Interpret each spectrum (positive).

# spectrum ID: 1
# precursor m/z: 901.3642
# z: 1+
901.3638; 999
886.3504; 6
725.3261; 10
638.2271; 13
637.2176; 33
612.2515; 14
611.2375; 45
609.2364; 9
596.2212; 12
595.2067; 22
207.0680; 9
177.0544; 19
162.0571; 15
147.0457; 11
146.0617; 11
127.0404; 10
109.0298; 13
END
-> Likely formula C48H54N4O12 ([M+Na]+, ion C48H54N4NaO12+). Another ion of the same compound would help confirm this. Elutes at 3.8 min.
Peak assignments: m/z 177.0544 C10H9O3+; m/z 207.0680 C14H9NO+•; m/z 901.3638 C48H54N4NaO12+ (precursor)

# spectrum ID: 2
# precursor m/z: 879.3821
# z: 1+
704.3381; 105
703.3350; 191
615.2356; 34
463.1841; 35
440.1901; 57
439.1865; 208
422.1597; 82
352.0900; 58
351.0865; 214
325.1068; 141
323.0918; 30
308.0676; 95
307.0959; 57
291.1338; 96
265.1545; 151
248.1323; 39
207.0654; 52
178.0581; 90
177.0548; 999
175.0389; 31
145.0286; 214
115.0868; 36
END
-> Likely formula C48H54N4O12 ([M+H]+, ion C48H55N4O12+). Elutes at 3.8 min.
Peak assignments: m/z 145.0286 C9H5O2+; m/z 177.0548 C10H9O3+; m/z 265.1545 C14H21N2O3+; m/z 291.1338 C15H19N2O4+; m/z 307.0959 C19H15O4+; m/z 308.0676 C16H10N3O4+; m/z 422.1597 C24H24NO6+; m/z 439.1865 C24H27N2O6+

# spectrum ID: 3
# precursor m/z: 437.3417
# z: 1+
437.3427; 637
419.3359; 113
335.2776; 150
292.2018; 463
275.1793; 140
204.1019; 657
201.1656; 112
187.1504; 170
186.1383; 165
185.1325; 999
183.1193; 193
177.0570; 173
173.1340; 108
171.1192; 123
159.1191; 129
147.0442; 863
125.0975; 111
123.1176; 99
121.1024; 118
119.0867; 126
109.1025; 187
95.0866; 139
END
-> The ion is C30H45O2+. Another ion of the same compound would help confirm this. Elutes at 3.8 min.

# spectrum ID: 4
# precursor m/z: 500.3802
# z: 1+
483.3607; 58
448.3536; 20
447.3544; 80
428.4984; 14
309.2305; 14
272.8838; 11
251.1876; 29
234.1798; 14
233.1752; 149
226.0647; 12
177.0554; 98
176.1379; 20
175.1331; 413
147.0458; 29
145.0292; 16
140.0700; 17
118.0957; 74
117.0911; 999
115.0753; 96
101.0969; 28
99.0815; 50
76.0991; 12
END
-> Likely PPG (8), CC(O)COC(C)COC(C)COC(C)COC(C)COC(C)COC(C)COC(C)CO (C24H50O9, [M+NH4]+). Likely class: Organooxygen compounds. Elutes at 3.8 min.
Candidates for C24H50O9 [M+NH4]+, with the chance of each: 76% PPG (8), CC(O)COC(C)COC(C)COC(C)COC(C)COC(C)COC(C)COC(C)CO; 5% OCCCOCCCOCCCOCCCOCCCOCCCOCCCOCCCO; 4% CC(O)COC(C)COC(C)COC(C)COCC(C)OCC(C)OCC(C)OCC(C)O; 15% something else
Peak assignments: m/z 115.0753 C6H11O2+; m/z 117.0911 C6H13O2+; m/z 175.1331 C9H19O3+; m/z 177.0554 C10H9O3+; m/z 233.1752 C12H25O4+

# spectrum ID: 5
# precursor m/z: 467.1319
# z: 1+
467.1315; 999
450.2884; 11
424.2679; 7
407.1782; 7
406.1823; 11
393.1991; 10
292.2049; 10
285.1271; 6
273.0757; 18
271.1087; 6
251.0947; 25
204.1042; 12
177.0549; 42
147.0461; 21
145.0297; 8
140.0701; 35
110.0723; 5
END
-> The ion is C23H24NaO9+. Another ion of the same compound would help confirm this. Elutes at 3.9 min.

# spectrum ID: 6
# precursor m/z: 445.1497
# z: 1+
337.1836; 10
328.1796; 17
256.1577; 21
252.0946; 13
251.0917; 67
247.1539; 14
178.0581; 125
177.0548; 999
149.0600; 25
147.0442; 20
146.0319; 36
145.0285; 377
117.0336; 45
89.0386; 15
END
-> [M+H]+ of C23H24O9; best candidate, uncertain: Diferuloyl glycerol, COc1cc(C=CC(=O)OCC(O)COC(=O)C=Cc2ccc(O)c(OC)c2)ccc1O. Elutes at 3.9 min.
Candidates for C23H24O9 [M+H]+, with the chance of each: 61% Diferuloyl glycerol, COc1cc(C=CC(=O)OCC(O)COC(=O)C=Cc2ccc(O)c(OC)c2)ccc1O; 26% 1,2-diferuloyl-glycerol, COc1cc(C=CC(=O)OCC(CO)OC(=O)C=Cc2ccc(O)c(OC)c2)ccc1O; 13% something else
Peak assignments: m/z 117.0336 C8H5O+; m/z 145.0285 C9H5O2+; m/z 177.0548 C10H9O3+; m/z 251.0917 C13H15O5+

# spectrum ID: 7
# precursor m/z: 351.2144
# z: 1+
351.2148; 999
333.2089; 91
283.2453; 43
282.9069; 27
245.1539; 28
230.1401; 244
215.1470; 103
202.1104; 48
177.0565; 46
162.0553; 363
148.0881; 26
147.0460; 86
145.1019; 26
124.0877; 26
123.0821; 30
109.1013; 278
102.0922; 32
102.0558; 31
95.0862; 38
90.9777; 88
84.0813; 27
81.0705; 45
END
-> Ion formula probably C20H31O5+. The call may need more than this one scan. Elutes at 3.9 min.

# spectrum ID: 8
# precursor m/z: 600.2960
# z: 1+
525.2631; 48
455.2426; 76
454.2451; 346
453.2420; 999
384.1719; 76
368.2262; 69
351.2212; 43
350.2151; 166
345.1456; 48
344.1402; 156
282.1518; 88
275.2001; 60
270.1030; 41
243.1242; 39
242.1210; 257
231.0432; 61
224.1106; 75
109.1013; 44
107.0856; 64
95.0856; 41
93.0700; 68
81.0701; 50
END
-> Ion formula probably C28H46N3O9S+. A better scan would help confirm this. Elutes at 3.9 min.
Peak assignments: m/z 81.0701 C6H9+; m/z 93.0700 C7H9+; m/z 95.0856 C7H11+; m/z 107.0856 C8H11+; m/z 109.1013 C8H13+; m/z 224.1106 C12H18NOS+; m/z 242.1210 C12H20NO2S+; m/z 270.1030 C18H12N3+; m/z 275.2001 C18H27O2+; m/z 282.1518 C15H24NO2S+; m/z 344.1402 C15H24N2O5S+•; m/z 350.2151 C20H32NO2S+; m/z 453.2420 C23H37N2O5S+; m/z 525.2631 C26H41N2O7S+ (loss of C2H5NO2)

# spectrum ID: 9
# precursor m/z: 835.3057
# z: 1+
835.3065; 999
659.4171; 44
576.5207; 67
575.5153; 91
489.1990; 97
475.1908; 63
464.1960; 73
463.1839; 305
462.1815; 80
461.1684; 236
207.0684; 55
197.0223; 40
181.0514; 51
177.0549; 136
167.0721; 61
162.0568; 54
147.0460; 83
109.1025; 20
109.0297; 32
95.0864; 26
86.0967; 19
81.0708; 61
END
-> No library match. No formula scored well. Small ions: 95.0864 C7H11+, 86.0967 C5H12N+, 81.0708 C6H9+. Elutes at 3.9 min.

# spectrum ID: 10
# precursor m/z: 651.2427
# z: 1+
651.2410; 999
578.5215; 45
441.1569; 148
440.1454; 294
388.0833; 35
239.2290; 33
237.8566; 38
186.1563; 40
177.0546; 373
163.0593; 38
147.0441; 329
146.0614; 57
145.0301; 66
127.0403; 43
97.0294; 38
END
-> [M+Na]+ of C33H40O12; a weak lead is COc1cc(C(OC)C(CO)Oc2c(OC)cc(C3OCC4C(c5cc(OC)c(O)c(OC)c5)OCC34)cc2OC)ccc1O or something close to it. Likely class: Furanoid lignans. A better scan would help confirm this. Elutes at 3.9 min.
Candidates for C33H40O12 [M+Na]+, with the chance of each: 22% COc1cc(C(OC)C(CO)Oc2c(OC)cc(C3OCC4C(c5cc(OC)c(O)c(OC)c5)OCC34)cc2OC)ccc1O; 3% COc1cc(C(O)C(C)Oc2c(OC)cc(C3OCC4C(c5cc(OC)c(O)c(OC)c5)OCC34)cc2OC)cc(OC)c1O (in silico); 75% something else
Peak assignments: m/z 97.0294 C5H5O2+; m/z 147.0441 C9H7O2+; m/z 163.0593 C6H11O5+; m/z 177.0546 C10H9O3+; m/z 441.1569 C24H25O8+; m/z 651.2410 C33H40NaO12+ (precursor)

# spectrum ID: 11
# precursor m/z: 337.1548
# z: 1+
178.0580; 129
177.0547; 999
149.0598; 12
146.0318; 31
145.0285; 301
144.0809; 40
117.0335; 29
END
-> Likely COc1cc(C=CC(=O)NCCc2c[nH]c3ccccc23)ccc1O (C20H20N2O3, [M+H]+). Elutes at 3.9 min.
Candidates for C20H20N2O3 [M+H]+, with the chance of each: 76% COc1cc(C=CC(=O)NCCc2c[nH]c3ccccc23)ccc1O; 24% something else
Peak assignments: m/z 145.0285 C9H5O2+; m/z 177.0547 C10H9O3+ feruloyl acylium

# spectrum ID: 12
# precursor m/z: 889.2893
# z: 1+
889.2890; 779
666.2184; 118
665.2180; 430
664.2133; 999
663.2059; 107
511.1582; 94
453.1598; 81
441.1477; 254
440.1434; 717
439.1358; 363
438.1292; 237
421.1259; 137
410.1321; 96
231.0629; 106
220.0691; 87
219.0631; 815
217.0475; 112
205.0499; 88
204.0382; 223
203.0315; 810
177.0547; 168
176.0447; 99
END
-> Likely formula C44H50O18 ([M+Na]+, ion C44H50NaO18+). Likely class: Furanoid lignans. Elutes at 3.9 min.
Candidates for C44H50O18 [M+Na]+, with the chance of each: 20% COc1cc(C(=O)C(CO)Oc2c(OC)cc(C3OCC4C(c5cc(OC)c(OC(CO)C(=O)c6cc(OC)c(O)c(OC)c6)c(OC)c5)OCC34)cc2OC)cc(OC)c1O (in silico); 80% something else
Peak assignments: m/z 177.0547 C10H9O3+; m/z 203.0315 C9H8NaO4+; m/z 204.0382 C9H9NaO4+•; m/z 205.0499 C11H9O4+; m/z 217.0475 C10H10NaO4+; m/z 219.0631 C10H12NaO4+; m/z 231.0629 C11H12NaO4+; m/z 439.1358 C22H24NaO8+; m/z 889.2890 C44H50NaO18+ (precursor)

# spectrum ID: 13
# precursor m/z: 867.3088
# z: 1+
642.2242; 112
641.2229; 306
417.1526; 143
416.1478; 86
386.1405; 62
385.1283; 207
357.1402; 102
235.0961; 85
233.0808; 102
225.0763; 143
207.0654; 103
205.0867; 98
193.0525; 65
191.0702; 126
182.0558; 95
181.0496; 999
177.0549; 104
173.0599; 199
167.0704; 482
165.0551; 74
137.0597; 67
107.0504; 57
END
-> Likely formula C44H50O18 ([M+H]+, ion C44H51O18+). Elutes at 3.9 min.
Candidates for C44H50O18 [M+H]+, with the chance of each: 13% COc1cc(C(=O)C(CO)Oc2c(OC)cc(C3OCC4C(c5cc(OC)c(OC(CO)C(=O)c6cc(OC)c(O)c(OC)c6)c(OC)c5)OCC34)cc2OC)cc(OC)c1O (in silico); 87% something else
Peak assignments: m/z 137.0597 C8H9O2+; m/z 165.0551 C9H9O3+; m/z 167.0704 C9H11O3+; m/z 173.0599 C11H9O2+; m/z 177.0549 C10H9O3+; m/z 181.0496 C9H9O4+; m/z 191.0702 C11H11O3+; m/z 205.0867 C12H13O3+; m/z 207.0654 C11H11O4+; m/z 225.0763 C11H13O5+; m/z 233.0808 C13H13O4+; m/z 235.0961 C13H15O4+; m/z 357.1402 C13H25O11+; m/z 385.1283 C21H21O7+; m/z 417.1526 C22H25O8+; m/z 641.2229 C33H37O13+

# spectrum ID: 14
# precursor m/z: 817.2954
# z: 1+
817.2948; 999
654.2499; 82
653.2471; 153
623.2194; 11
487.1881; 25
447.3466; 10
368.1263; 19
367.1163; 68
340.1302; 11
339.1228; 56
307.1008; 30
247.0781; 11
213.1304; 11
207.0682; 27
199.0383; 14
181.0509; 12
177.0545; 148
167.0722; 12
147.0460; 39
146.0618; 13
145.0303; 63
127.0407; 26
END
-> Ion formula probably C44H46N2NaO12+. Another ion of the same compound would help confirm this. Elutes at 3.9 min.
Peak assignments: m/z 177.0545 C10H9O3+; m/z 199.0383 C12H7O3+; m/z 207.0682 C14H9NO+•; m/z 339.1228 C20H19O5+; m/z 340.1302 C21H19NNaO2+; m/z 817.2948 C44H46N2NaO12+ (precursor)

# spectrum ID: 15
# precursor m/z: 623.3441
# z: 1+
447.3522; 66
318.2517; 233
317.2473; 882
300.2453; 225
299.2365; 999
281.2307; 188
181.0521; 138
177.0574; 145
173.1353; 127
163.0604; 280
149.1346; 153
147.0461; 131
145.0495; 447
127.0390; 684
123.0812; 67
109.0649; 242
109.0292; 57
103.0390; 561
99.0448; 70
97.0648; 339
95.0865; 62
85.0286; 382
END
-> Ion formula probably C33H51O11+. Elutes at 3.9 min.
Peak assignments: m/z 85.0286 C4H5O2+; m/z 95.0865 C7H11+; m/z 97.0648 C6H9O+; m/z 99.0448 C5H7O2+; m/z 103.0390 C4H7O3+; m/z 109.0292 C6H5O2+; m/z 109.0649 C7H9O+; m/z 123.0812 C8H11O+; m/z 127.0390 C6H7O3+; m/z 145.0495 C6H9O4+; m/z 163.0604 C6H11O5+; m/z 299.2365 C21H31O+; m/z 300.2453 C21H32O+•; m/z 317.2473 C21H33O2+

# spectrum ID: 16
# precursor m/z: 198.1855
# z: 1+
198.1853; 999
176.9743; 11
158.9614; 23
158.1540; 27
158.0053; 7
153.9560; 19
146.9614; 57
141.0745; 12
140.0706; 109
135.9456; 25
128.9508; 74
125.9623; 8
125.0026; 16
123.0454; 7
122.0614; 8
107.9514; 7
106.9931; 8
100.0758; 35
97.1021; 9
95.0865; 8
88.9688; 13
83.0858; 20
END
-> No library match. No formula scored well. Small ions: 97.1021 C7H13+, 83.0858 C6H11+. Elutes at 3.9 min.

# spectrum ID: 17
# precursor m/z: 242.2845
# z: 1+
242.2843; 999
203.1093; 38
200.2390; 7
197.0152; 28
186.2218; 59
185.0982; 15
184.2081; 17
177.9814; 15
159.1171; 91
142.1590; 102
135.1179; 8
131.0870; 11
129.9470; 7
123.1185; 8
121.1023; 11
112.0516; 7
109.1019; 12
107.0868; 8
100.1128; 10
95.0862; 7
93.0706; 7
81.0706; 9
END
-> [M]+ of C16H36N; best candidate, uncertain: Tetrabutylammonium, CCCC[N+](CCCC)(CCCC)CCCC. Elutes at 4.0 min.

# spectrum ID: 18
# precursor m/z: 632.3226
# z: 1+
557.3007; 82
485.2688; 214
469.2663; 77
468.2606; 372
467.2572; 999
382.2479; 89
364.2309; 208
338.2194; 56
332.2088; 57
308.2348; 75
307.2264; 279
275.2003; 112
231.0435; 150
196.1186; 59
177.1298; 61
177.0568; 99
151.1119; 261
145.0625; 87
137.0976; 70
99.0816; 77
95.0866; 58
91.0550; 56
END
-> Ion formula probably C29H50N3O10S+. A better scan would help confirm this. Elutes at 4.0 min.
Peak assignments: m/z 91.0550 C7H7+; m/z 151.1119 C10H15O+; m/z 196.1186 C7H18NO5+; m/z 275.2003 C18H27O2+; m/z 307.2264 C19H31O3+; m/z 364.2309 C21H34NO2S+; m/z 467.2572 C24H39N2O5S+; m/z 485.2688 C24H41N2O6S+

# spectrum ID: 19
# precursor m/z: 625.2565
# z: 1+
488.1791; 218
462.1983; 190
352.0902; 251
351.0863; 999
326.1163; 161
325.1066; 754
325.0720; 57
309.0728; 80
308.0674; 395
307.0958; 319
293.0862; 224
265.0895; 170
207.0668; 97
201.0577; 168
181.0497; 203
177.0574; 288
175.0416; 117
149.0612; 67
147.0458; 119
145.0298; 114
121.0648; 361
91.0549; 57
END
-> [M+H]+ of C36H36N2O8; probably Grossamide or its isomer, COc1cc(C2Oc3c(OC)cc(C=CC(=O)NCCc4ccc(O)cc4)cc3C2C(=O)NCCc2ccc(O)cc2)ccc1O or a near isomer. Elutes at 4.0 min.
Candidates for C36H36N2O8 [M+H]+, with the chance of each: 24% Grossamide or its isomer, COc1cc(C2Oc3c(OC)cc(C=CC(=O)NCCc4ccc(O)cc4)cc3C2C(=O)NCCc2ccc(O)cc2)ccc1O; 4% COc1cc(C=C(C(=O)NCCc2ccc(O)cc2)C(=Cc2ccc(O)c(OC)c2)C(=O)NCCc2ccc(O)cc2)ccc1O; 72% something else
Peak assignments: m/z 91.0549 C7H7+; m/z 121.0648 C8H9O+; m/z 177.0574 C13H7N+•; m/z 181.0497 C9H9O4+; m/z 265.0895 C20H11N+•; m/z 307.0958 C19H15O4+; m/z 308.0674 C18H12O5+•; m/z 325.0720 C18H13O6+; m/z 325.1066 C19H17O5+; m/z 326.1163 C22H16NO2+; m/z 351.0863 C20H15O6+

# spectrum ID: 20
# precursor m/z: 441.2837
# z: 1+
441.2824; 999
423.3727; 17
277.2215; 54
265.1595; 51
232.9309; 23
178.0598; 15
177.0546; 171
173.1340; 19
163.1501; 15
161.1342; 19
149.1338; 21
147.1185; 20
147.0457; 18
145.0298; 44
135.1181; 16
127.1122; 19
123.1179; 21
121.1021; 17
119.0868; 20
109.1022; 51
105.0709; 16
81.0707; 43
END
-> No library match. No formula scored well. Small ions: 127.1122 C8H15O+, 121.1021 C9H13+, 109.1022 C8H13+, 105.0709 C8H9+, 81.0707 C6H9+. Elutes at 4.0 min.

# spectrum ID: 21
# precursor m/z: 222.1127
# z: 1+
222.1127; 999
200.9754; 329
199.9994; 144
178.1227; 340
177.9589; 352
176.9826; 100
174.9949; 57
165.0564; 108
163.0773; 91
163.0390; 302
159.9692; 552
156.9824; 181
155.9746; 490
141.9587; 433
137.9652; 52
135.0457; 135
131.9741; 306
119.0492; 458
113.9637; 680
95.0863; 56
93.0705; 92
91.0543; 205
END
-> Ion formula probably C12H16NO3+. Much of the strong signal is not assigned to this ion. Elutes at 4.0 min.

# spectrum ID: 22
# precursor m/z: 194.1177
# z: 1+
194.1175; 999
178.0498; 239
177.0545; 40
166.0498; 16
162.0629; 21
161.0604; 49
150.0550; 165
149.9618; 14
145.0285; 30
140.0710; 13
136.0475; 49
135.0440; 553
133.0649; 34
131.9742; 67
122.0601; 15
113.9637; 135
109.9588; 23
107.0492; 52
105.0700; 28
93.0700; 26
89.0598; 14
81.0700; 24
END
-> Likely formula C11H15NO2 ([M+H]+, ion C11H16NO2+). Elutes at 4.0 min.
Peak assignments: m/z 81.0700 C6H9+; m/z 93.0700 C7H9+; m/z 105.0700 C8H9+ (loss of C3H7NO2); m/z 107.0492 C7H7O+ (loss of C4H9NO); m/z 133.0649 C9H9O+ (loss of C2H7NO); m/z 135.0440 C8H7O2+ (loss of C3H9N); m/z 150.0550 C8H8NO2+ (loss of C3H8); m/z 194.1175 C11H16NO2+ (precursor)

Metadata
Species: Zea mays with Bacillus subtilis
Instrument: Q-Exactive
Preparation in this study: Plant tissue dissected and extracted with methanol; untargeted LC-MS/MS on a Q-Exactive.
Treatment: Bacillus subtilis inoculation
Extract: methanol
Material: corn plant tissue
Study: Corn-Bacillus Interaction V
